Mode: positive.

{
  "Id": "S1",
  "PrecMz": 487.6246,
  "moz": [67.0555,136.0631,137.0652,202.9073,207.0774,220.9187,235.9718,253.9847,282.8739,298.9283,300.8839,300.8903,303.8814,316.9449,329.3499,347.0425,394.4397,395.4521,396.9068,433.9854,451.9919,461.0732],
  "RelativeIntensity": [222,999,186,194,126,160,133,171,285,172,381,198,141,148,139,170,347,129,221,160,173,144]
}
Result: Reads as multiply charged ion. Another ion of the same compound would help confirm this. Confidence 0.90. Retention time: 1815 s. CE 15.

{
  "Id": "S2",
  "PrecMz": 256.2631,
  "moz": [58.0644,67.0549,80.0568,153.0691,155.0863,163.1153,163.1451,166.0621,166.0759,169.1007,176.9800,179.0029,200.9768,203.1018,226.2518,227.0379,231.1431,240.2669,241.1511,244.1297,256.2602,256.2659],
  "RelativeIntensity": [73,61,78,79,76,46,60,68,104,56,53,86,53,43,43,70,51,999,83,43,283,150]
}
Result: Tentative composition C16H34NO+. Retention time: 1817 s. CE 15.

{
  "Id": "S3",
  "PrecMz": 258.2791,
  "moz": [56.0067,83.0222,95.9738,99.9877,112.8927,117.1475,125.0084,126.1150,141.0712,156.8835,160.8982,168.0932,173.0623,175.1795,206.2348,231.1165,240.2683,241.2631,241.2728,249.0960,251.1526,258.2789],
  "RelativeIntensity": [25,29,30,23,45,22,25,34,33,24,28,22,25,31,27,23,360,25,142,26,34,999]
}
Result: Tentative composition C16H36NO+. Confidence 0.79. Retention time: 1818 s. CE 15.
Fragment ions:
- 240.2683 C16H34N+ (loss of H2O)
- 258.2789 C16H36NO+ precursor

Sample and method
Acquired on: Waters SYNAPT G2-S
